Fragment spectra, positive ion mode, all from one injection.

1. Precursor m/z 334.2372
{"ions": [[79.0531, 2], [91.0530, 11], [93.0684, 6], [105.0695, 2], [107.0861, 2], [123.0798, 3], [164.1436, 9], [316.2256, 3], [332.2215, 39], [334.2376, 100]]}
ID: Ion formula C20H32NO3+; adduct and structure open. Eluted at 2.7 min.

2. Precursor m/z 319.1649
{"ions": [[108.0786, 27], [136.0750, 43, "C8H10NO+"], [148.0757, 100, "C9H10NO+"], [150.0914, 37, "C9H12NO+"], [166.0856, 99, "C9H12NO2+"], [168.1000, 38], [178.0855, 26, "C10H12NO2+"], [194.0819, 33], [229.1339, 25], [289.1540, 23, "C16H21N2O3+ (CH2O lost)"]]}
ID: Ion C17H23N2O4+, likely [M+H]+ of C17H22N2O4; structure open. Eluted at 2.9 min.

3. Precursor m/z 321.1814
{"ions": [[108.0795, 43, "C7H10N+"], [136.0754, 50, "C8H10NO+"], [150.0917, 81], [166.0869, 32], [168.1017, 100, "C9H14NO2+"], [178.0859, 63, "C10H12NO2+"], [196.0967, 58, "C10H14NO3+"], [293.1848, 33, "C16H25N2O3+ (CO lost)"], [303.1704, 63], [321.1817, 31, "precursor"]]}
ID: Ion C17H25N2O4+, likely [M+H]+ of C17H24N2O4; structure open. Eluted at 2.9 min.

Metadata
Source: Homo sapiens
Acquired on: maXis
Sample metadata: material: feces (swab extract); extract: 90% ethanol-water
Study: AMG Veg 500 09222016
Repository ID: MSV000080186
